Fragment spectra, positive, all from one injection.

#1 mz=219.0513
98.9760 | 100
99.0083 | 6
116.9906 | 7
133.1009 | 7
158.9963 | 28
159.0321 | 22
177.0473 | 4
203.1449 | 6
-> Likely metal adduct ion. (p = 0.60). RT 2.4 min.

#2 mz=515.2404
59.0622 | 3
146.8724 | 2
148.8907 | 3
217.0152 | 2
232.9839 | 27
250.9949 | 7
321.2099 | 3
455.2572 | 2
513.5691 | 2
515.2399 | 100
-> Ion formula probably C30H36NaO6+. A better scan would help confirm this. (p = 0.70). RT 2.5 min.

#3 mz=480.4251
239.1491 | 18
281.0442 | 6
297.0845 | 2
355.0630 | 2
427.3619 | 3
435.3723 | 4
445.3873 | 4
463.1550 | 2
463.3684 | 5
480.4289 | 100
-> Ion formula probably C26H58NO6+. RT 2.7 min.

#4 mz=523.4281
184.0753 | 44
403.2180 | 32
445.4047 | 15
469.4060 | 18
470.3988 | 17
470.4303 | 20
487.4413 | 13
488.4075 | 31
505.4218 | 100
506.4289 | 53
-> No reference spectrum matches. No confident formula. Precursor loses H2O to 505.4218. RT 3.0 min.

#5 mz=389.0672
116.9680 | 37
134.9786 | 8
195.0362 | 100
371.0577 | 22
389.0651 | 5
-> The ion at 195.0362 would be the monomer if this is a proton-bound dimer. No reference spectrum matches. Candidate ion formulas, none certain: C13H18N4O6PS+ (100% of fragment height). Precursor loses H2O to 371.0577. RT 3.0 min.

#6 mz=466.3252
239.1417 | 5
239.1549 | 7
272.2604 | 5 = C16H34NO2+
294.3153 | 34 = C20H40N+
312.3252 | 14 = C20H42NO+
403.3766 | 6
448.3115 | 9
448.3297 | 10
449.3912 | 13
466.3300 | 100 = precursor
-> Likely the lipid LPE O-18:1 (C23H48NO6P, [M+H]+). (p = 0.73). RT 3.0 min.

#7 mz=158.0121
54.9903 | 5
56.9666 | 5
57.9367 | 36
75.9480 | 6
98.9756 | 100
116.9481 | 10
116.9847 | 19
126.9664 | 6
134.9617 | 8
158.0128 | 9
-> Likely inorganic or metal-containing ion. (p = 0.80). RT 3.6 min.

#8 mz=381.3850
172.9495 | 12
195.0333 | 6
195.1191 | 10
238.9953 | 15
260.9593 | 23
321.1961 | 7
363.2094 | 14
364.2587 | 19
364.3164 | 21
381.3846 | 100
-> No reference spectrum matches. No confident formula. RT 4.0 min.

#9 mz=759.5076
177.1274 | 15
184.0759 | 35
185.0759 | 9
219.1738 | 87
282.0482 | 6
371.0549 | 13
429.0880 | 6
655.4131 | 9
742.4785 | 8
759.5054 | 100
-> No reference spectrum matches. Candidate ion formulas, none certain: C42H71N4O6S+ (73% of fragment height). RT 4.6 min.

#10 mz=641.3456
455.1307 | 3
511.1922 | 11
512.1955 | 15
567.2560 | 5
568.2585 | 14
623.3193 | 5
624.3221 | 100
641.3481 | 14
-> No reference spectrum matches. Candidate ion formulas, none certain: C28H53N2O14+ (94% of fragment height). Precursor loses NH3 to 624.3221. RT 4.8 min.

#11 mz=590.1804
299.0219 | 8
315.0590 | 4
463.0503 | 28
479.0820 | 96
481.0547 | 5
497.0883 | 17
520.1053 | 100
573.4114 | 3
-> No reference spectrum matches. Candidate ion formulas, none certain: C26H33NNaO13+ (72% of fragment height). RT 5.3 min.

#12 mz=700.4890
146.9830 | 2 = C2H5NaO4P+
184.0739 | 7
495.4413 | 7
517.4215 | 8 = C31H58NaO4+
641.4175 | 15 = C33H63NaO8P+ loss of C3H9N
659.2720 | 1
676.5385 | 2
683.4371 | 1
698.2496 | 2
700.4894 | 100 = precursor
-> A weak lead: PC 28:0, C36H72NO8P, [M+Na]+. (p = 0.63). RT 5.4 min.

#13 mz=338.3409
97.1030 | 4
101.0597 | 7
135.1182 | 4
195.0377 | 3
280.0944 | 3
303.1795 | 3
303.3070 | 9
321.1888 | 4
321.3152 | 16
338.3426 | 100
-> Likely formula C22H43NO ([M+H]+, ion C22H44NO+). RT 5.7 min.

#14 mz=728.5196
146.9822 | 2 = C2H5NaO4P+
184.0729 | 3
413.2088 | 1 = C19H35NaO6P+
523.4741 | 5
545.4551 | 10
587.4896 | 1
668.4924 | 1
669.4463 | 12 = C35H67NaO8P+ loss of C3H9N
669.4976 | 1
728.5181 | 100 = precursor
-> Likely formula C38H76NO8P ([M+Na]+, ion C38H76NNaO8P+). Likely class: Glycerophospholipids. (p = 0.74). RT 6.1 min.

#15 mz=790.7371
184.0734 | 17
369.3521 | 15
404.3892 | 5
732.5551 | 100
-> Ion formula probably C54H96NO2+. Some main peaks are unassigned, so the spectrum may be mixed. RT 6.2 min.

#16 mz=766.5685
184.0730 | 15 = C5H15NO4P+
625.5186 | 100
758.5693 | 54
-> Ion formula probably C44H81NO7P+. A better scan would help confirm this. (p = 0.73). RT 6.5 min.

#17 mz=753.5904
184.0729 | 2
570.5224 | 15
694.5151 | 26 = C38H74NNaO6P+ loss of C3H9N
731.6042 | 3
753.5872 | 100 = precursor
-> Likely the lipid SM 36:1;O2 (C41H83N2O6P, [M+Na]+). (p = 0.90). RT 6.7 min.

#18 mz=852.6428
184.0732 | 11 = C5H15NO4P+
794.6072 | 100 = C46H85NO7P+ loss of C3H6O
-> Ion formula probably C49H91NO8P+. (p = 0.64). RT 6.9 min.

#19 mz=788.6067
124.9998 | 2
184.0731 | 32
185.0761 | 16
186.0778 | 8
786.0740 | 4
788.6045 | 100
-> Ion formula probably C44H85NO8P+. Likely class: Glycerophospholipids. What was isolated is the M+2 isotope of that ion. (p = 0.85). RT 6.9 min.

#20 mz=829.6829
184.0729 | 21 = C5H15NO4P+
185.0771 | 1
463.3261 | 1
771.6132 | 8
808.5905 | 1
812.6140 | 11
813.6266 | 1
829.6745 | 100 = precursor
-> Ion formula probably C47H94N2O7P+. (p = 0.65). RT 7.2 min.

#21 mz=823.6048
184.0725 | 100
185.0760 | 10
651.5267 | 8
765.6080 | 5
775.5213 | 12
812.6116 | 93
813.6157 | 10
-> Ion formula probably C45H89KN2O6P+. Another ion of the same compound would help confirm this. RT 7.3 min.

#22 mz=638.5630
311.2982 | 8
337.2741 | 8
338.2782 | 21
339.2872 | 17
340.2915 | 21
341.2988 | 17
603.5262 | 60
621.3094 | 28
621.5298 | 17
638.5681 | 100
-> Ion formula probably C39H74NO5+. What was isolated is the M+2 isotope of that ion. RT 7.7 min.

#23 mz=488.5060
89.0601 | 12
107.0701 | 42 = C4H11O3+
289.2722 | 29 = C17H37O3+
289.2892 | 6
303.2922 | 10
327.2454 | 6
327.2614 | 12
408.3654 | 10
471.4721 | 30
488.5012 | 100 = precursor
-> Ion formula probably C30H66NO3+. A better scan would help confirm this. (p = 0.68). RT 8.1 min.
Candidates for C30H62O3 [M+NH4]+, with the chance of each: 1-[2-(2-tridecoxyethoxy)ethoxy]tridecane, CCCCCCCCCCCCCOCCOCCOCCCCCCCCCCCCC (13%); CCCCCCCCCCCCCCCCCCCCCCCCCCOCCOCCO (in silico) (7%); something else (80%)

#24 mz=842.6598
116.9687 | 4
184.0737 | 43 = C5H15NO4P+
185.0755 | 6
195.0354 | 100
630.6162 | 3
644.6434 | 6
779.6071 | 3
784.5850 | 15 = C44H83NO8P+ loss of C4H10
824.7132 | 6
-> Likely the lipid PC 40:2 (C48H92NO8P, [M+H]+). A better scan would help confirm this. (p = 0.85). RT 8.5 min.

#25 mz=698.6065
187.1569 | 4
247.2294 | 5
295.2228 | 8
311.2913 | 4
369.3519 | 100 = C27H45+
601.4609 | 4
662.6562 | 5
663.5776 | 19
680.6555 | 16
698.6102 | 54 = precursor
-> Likely formula C45H76O4 ([M+NH4]+, ion C45H80NO4+). Likely class: Steroids and steroid derivatives. A better scan would help confirm this. (p = 0.82). RT 8.6 min.

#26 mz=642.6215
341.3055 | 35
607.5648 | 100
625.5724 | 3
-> Likely inorganic or metal-containing ion. (p = 0.80). RT 8.9 min.

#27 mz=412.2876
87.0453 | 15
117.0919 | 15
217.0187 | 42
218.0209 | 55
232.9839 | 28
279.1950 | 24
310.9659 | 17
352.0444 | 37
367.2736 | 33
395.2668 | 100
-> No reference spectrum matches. No confident formula. Low-mass fragments fit 117.0919 C6H13O2+, 87.0453 C4H7O2+. RT 8.9 min.

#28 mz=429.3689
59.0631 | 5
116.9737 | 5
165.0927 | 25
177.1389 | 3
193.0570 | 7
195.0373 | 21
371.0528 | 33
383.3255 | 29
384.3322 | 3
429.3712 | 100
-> Ion formula probably C29H49O2+. A better scan would help confirm this. RT 8.9 min.

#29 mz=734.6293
437.3610 | 7 = C27H49O4+
439.3753 | 17
461.3588 | 7
463.3788 | 8 = C29H51O4+
489.3957 | 4 = C31H53O4+
517.4255 | 12 = C33H57O4+
547.4695 | 5 = C35H63O4+
573.4872 | 12 = C37H65O4+
575.5043 | 8 = C37H67O4+
734.6279 | 100 = precursor
-> Composition C45H84NO6+; not identified further. Likely class: Glycerolipids. (p = 1.00). RT 9.1 min.

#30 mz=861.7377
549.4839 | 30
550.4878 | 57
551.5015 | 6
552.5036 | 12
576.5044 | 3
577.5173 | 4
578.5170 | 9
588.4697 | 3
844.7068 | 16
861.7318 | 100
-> Composition C53H98NO7+; not identified further. What was isolated is the M+1 isotope of that ion. RT 9.8 min.

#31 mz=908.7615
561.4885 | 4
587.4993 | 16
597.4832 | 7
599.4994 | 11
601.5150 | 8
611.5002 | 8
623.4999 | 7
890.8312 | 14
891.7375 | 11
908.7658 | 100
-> Composition C58H102NO6+; not identified further. RT 10.1 min.

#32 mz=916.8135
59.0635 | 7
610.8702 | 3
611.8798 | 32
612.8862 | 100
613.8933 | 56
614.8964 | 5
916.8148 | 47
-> Ion formula probably C58H108NO6+. What was isolated is the M+2 isotope of that ion. RT 10.5 min.

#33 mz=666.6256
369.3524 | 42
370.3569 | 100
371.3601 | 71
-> Ion formula probably C46H81O2+. What was isolated is the M+1 isotope of that ion. RT 10.6 min.

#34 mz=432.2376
116.9700 | 10
119.0858 | 55 = C9H11+
135.0807 | 22 = C9H11O+
195.0359 | 50
196.0402 | 26
237.0815 | 39
238.0862 | 51
281.1384 | 8 = C15H21O5+
415.2132 | 100 = C24H31O6+ loss of NH3
432.2363 | 27 = precursor
-> Ion formula probably C24H34NO6+. The call may need more than this one scan. (p = 0.65). RT 11.2 min.

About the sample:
Organism: Homo sapiens
Material: serum
Clinical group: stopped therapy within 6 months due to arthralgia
Time: 3 months
Method: positive mode
Treatment: aromatase inhibitor therapy
Dataset: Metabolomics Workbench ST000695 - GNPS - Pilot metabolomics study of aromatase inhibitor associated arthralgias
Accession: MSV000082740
